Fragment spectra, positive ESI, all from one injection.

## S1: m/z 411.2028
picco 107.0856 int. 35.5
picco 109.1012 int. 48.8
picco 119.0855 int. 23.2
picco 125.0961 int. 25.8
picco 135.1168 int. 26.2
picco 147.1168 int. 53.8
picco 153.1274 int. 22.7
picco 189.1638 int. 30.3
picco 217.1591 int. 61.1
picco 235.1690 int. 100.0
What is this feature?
Ion formula probably C21H31O8+. This scan alone may not settle the call. Retention time: 3.0 min.

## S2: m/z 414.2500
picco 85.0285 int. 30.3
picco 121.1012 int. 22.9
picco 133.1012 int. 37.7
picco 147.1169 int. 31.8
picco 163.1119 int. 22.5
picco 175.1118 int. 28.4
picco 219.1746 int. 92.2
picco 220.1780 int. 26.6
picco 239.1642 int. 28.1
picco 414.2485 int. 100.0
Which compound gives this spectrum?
Ion C21H36NO7+, likely [M+H]+ of C21H35NO7; structure open. This scan alone may not settle the call. Retention time: 3.0 min.

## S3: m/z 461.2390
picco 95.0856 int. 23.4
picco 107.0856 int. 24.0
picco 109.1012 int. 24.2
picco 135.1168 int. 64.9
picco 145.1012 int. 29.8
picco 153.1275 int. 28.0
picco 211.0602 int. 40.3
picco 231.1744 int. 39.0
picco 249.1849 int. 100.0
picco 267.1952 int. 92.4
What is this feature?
Ion formula probably C22H37O10+. Retention time: 3.1 min.

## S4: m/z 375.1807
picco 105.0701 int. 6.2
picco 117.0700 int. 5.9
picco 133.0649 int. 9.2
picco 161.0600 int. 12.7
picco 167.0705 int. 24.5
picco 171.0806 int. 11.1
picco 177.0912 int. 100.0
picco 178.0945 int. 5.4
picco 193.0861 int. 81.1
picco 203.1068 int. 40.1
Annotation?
Ion C21H27O6+, likely [M+H]+ of C21H26O6; structure open. Retention time: 3.2 min.
Structure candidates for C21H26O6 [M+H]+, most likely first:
Hexahydrocurcumin, COc1cc(CCC(=O)CC(O)CCc2ccc(O)c(OC)c2)ccc1O (0.05)
CC=Cc1cc(OC)c(O)c(C(CO)Cc2cc(OC)c(O)c(OC)c2)c1 (0.04)
COc1cc(C2Oc3c(OC)cc(CCCO)cc3C2C)cc(OC)c1O (in silico) (0.04)
other (0.87)

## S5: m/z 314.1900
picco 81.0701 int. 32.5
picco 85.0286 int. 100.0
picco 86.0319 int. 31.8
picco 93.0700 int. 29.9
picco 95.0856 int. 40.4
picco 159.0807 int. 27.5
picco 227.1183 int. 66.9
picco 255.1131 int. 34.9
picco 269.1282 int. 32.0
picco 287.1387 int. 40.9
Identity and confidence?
Small ions: 95.0856 C7H11+, 93.0700 C7H9+, 85.0286 C4H5O2+, 81.0701 C6H9+. Retention time: 3.3 min.

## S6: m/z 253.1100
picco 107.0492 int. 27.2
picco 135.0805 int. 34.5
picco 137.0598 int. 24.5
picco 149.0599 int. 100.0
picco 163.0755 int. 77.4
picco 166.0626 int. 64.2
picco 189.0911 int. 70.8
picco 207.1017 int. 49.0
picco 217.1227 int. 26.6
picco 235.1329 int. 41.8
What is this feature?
Candidate ion formulas, none certain: C13H18ClN2O+ 0.55. If right, neutral C13H17ClN2O, [M+H]+. If C13H18ClN2O+: main product ions: 135.0805 C9H11O+, 107.0492 C7H7O+. Retention time: 3.3 min.

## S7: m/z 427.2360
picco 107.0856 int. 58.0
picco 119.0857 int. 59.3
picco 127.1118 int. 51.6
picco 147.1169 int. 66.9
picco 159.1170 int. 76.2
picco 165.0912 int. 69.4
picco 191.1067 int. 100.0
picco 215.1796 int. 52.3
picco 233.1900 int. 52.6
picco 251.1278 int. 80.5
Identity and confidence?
Small ions: 159.1170 C12H15+, 147.1169 C11H15+, 127.1118 C8H15O+, 119.0857 C9H11+, 107.0856 C8H11+. Retention time: 3.4 min.

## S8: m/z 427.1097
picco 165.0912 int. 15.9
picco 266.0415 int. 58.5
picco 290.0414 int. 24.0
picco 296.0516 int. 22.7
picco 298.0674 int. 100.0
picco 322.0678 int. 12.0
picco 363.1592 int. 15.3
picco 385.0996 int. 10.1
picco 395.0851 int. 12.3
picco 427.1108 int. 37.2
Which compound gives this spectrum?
Candidate ion formulas, none certain: C16H19N4O10+ 0.29. Neutral losses: CH4O to 395.0851, C2H2O to 385.0996, C5H7NO3 to 298.0674. Retention time: 3.5 min.

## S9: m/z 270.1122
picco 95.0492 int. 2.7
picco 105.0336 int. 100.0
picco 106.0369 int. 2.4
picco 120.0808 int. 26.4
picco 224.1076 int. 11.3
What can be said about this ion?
[M+H]+ of C16H15NO3, probably N-Benzoyl-l-phenylalanine, O=C(NC(Cc1ccccc1)C(=O)O)c1ccccc1. Likely class: Carboxylic acids and derivatives. Retention time: 3.6 min.
Structure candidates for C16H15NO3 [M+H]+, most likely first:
N-Benzoyl-l-phenylalanine, O=C(NC(Cc1ccccc1)C(=O)O)c1ccccc1 (0.86)
other (0.14)

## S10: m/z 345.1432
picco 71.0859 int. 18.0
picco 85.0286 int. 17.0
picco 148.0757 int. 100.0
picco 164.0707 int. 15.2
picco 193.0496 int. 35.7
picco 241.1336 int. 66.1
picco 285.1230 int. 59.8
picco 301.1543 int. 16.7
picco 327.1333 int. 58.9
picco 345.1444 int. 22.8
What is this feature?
Candidate ion formulas, none certain: C18H21N2O5+ 0.66. If right, neutral C18H20N2O5, [M+H]+. If C18H21N2O5+: fragments: 327.1333 C18H19N2O4+, 285.1230 C16H17N2O3+, 241.1336 C15H17N2O+, 148.0757 C9H10NO+. Neutral losses: H2O to 327.1333, CO2 to 301.1543, C2H4O2 to 285.1230. Retention time: 3.7 min.

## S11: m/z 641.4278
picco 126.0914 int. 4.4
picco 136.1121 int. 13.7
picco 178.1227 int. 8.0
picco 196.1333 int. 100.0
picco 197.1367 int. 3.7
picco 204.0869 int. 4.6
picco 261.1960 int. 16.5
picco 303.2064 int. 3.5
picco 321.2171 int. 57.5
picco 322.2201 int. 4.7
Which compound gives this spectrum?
Possibly a dimer of the ion at 321.2171. Candidate ion formulas, none certain: C36H57N4O6+ 0.09. Small ions: 136.1121 C9H14N+. Retention time: 3.7 min.

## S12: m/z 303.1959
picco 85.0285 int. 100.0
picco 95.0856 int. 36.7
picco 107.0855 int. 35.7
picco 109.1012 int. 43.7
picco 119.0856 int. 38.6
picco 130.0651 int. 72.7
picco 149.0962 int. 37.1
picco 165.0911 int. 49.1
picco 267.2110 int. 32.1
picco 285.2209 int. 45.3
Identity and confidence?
Small ions: 149.0962 C10H13O+, 119.0856 C9H11+, 109.1012 C8H13+, 95.0856 C7H11+, 85.0285 C4H5O2+. Retention time: 3.8 min.

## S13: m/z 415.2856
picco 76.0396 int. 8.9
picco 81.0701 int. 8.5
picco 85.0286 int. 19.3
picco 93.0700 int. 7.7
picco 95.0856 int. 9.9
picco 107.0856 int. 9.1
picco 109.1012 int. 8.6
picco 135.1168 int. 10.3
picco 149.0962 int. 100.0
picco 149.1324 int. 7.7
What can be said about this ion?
Candidate ion formulas, none certain: C26H39O4+ 0.27. Small ions: 149.0962 C10H13O+, 135.1168 C10H15+, 107.0856 C8H11+, 95.0856 C7H11+, 85.0286 C4H5O2+. Retention time: 4.0 min.

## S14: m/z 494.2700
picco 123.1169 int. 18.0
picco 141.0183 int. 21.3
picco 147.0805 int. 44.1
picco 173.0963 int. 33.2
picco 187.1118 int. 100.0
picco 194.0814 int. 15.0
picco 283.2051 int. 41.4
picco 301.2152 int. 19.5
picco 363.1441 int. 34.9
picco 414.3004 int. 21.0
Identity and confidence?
Candidate ion formulas, none certain: C21H40N3O10+ 0.21. Small ions: 123.1169 C9H15+. Retention time: 4.1 min.

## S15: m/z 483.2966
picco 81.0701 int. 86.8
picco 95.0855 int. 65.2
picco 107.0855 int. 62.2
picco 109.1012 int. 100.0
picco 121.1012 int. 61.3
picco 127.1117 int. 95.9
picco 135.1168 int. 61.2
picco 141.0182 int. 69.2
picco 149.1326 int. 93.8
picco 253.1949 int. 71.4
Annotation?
Candidate ion formulas, none certain: C26H43O8+ 0.35. Small ions: 149.1326 C11H17+, 127.1117 C8H15O+, 109.1012 C8H13+, 95.0855 C7H11+, 81.0701 C6H9+. Retention time: 4.1 min.

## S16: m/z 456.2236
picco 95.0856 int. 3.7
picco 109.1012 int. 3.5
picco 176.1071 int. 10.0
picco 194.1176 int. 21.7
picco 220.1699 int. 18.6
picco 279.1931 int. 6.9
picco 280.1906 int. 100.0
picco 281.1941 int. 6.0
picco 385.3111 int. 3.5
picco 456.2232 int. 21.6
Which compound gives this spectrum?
Ion formula probably C22H34NO9+. Retention time: 4.1 min.

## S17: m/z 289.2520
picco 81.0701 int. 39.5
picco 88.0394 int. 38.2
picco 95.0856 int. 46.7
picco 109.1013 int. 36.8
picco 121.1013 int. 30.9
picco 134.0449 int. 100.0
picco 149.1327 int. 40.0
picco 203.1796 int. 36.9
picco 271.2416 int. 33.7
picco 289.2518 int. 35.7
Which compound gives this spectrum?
Composition C20H33O+; not identified further. Retention time: 4.2 min.

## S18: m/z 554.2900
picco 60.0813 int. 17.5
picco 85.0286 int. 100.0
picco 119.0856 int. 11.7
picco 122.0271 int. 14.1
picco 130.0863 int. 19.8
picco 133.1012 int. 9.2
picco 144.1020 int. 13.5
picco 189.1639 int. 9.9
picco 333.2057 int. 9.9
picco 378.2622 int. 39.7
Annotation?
Candidate ion formulas, none certain: C27H44N3O7S+ 0.26. Small ions: 144.1020 C7H14NO2+, 130.0863 C6H12NO2+, 119.0856 C9H11+, 85.0286 C4H5O2+, 60.0813 C3H10N+. Retention time: 4.3 min.

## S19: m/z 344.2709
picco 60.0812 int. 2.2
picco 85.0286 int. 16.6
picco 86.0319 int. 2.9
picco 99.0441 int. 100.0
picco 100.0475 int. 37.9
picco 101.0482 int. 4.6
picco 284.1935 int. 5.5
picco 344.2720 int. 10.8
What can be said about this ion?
Small ions: 99.0441 C5H7O2+, 85.0286 C4H5O2+. Retention time: 4.5 min.

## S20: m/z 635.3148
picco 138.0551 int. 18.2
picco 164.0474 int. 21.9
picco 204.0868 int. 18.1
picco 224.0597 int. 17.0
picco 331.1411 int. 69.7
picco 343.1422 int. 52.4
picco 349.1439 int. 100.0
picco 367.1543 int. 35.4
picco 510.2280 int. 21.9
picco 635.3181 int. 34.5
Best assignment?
Small ions: 138.0551 C7H8NO2+. Retention time: 4.5 min.

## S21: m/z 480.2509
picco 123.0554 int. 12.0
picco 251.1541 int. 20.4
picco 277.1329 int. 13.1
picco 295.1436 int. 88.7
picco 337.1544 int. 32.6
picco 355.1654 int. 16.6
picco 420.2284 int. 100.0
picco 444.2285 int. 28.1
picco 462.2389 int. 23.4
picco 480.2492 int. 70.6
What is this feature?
Candidate ion formulas, none certain: C27H34N3O5+ 0.12. Neutral losses: 2 H2O to 444.2285. Small ions: 123.0554 C6H7N2O+. Retention time: 4.5 min.

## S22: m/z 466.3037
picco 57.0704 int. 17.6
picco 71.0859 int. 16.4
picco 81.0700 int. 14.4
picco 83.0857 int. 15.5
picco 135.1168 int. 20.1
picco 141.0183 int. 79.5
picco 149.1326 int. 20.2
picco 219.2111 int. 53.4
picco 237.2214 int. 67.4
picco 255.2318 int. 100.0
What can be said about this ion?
Main product ions: 255.2318 C16H31O2+, 237.2214 C16H29O+, 219.2111 C16H27+, 149.1326 C11H17+, 141.0183 C6H5O4+, 135.1168 C10H15+. Ion C22H44NO9+, likely [M+NH4]+ of C22H40O9; structure open. Retention time: 4.5 min.

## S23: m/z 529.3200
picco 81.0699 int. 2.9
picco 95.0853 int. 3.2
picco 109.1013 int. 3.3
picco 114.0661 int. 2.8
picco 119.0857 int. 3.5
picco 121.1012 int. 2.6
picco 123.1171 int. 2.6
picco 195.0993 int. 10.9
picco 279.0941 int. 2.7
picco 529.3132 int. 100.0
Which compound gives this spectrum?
Small ions: 119.0857 C9H11+, 114.0661 C4H8N3O+, 109.1013 C8H13+, 95.0853 C7H11+, 81.0699 C6H9+. Retention time: 4.5 min.

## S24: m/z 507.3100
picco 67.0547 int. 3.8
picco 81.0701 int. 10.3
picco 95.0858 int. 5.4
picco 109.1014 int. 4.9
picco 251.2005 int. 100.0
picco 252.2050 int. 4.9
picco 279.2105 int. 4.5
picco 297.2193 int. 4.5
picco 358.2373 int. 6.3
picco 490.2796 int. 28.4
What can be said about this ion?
Small ions: 95.0858 C7H11+, 81.0701 C6H9+. Retention time: 4.6 min.

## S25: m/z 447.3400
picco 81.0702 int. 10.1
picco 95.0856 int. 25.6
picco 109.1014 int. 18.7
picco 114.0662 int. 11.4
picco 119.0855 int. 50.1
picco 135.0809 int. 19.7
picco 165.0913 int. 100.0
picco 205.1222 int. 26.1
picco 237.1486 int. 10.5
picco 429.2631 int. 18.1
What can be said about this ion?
Small ions: 135.0809 C9H11O+, 119.0855 C9H11+, 114.0662 C4H8N3O+, 109.1014 C8H13+, 95.0856 C7H11+. Retention time: 4.9 min.

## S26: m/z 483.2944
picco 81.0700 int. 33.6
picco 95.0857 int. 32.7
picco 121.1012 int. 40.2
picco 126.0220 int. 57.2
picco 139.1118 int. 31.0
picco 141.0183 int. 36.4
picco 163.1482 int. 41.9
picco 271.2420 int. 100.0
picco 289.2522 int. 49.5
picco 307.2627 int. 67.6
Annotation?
Neutral losses: C6H8O6 to 307.2627. Small ions: 163.1482 C12H19+, 139.1118 C9H15O+, 121.1012 C9H13+, 95.0857 C7H11+, 81.0700 C6H9+. Retention time: 4.9 min.

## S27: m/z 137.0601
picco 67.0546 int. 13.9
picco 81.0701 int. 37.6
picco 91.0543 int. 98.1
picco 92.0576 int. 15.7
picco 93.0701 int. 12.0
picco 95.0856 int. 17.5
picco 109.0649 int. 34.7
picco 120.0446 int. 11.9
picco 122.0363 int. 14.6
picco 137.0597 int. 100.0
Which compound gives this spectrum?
Ion C8H9O2+, likely [M+H]+ of C8H8O2; structure open. Retention time: 5.2 min.
Structure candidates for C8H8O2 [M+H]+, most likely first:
4-ethylcyclohexa-3,5-diene-1,2-dione, CCC1=CC(=O)C(=O)C=C1 (0.05)
3-ethylcyclohexa-3,5-diene-1,2-dione, CCC1=CC=CC(=O)C1=O (0.05)
2,6-Dimethylbenzoquinone, CC1=CC(=O)C=C(C)C1=O (0.04)
other (0.86)

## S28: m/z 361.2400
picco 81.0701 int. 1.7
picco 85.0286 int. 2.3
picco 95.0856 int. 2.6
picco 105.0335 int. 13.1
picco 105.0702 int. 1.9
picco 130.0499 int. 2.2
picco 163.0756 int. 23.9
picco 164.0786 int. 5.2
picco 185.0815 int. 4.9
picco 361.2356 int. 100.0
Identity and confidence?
Candidate ion formulas, none certain: C19H37O4S+ 0.14. Small ions: 130.0499 C5H8NO3+, 105.0702 C8H9+, 95.0856 C7H11+, 85.0286 C4H5O2+, 81.0701 C6H9+. Retention time: 5.3 min.

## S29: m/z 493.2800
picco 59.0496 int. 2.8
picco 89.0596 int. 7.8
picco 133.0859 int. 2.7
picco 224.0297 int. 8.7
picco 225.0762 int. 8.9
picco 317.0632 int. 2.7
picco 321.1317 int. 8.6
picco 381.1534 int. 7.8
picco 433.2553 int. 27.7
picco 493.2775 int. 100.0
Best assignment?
Assigned ions: 433.2553 C23H38NaO6+, 321.1317 C15H22NaO6+, 225.0762 C11H13O5+. Ion C25H42NaO8+, likely [M+Na]+ of C25H42O8; structure open. Retention time: 5.5 min.

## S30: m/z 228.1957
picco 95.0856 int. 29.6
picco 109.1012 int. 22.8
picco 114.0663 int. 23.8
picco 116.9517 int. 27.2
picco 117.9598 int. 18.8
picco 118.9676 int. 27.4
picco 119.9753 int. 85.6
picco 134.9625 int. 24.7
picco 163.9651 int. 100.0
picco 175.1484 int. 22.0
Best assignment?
Composition C13H26NO2+; not identified further. This scan alone may not settle the call. Much of the strong signal is not assigned to this ion. Retention time: 5.8 min.

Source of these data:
Source: Homo sapiens
MS platform: Q Exactive
Sample: material: urine; extract: methanol; clinical group: healthy; method: C18 positive ESI, Q Exactive
Title: Amerindians UrbanizationGradient
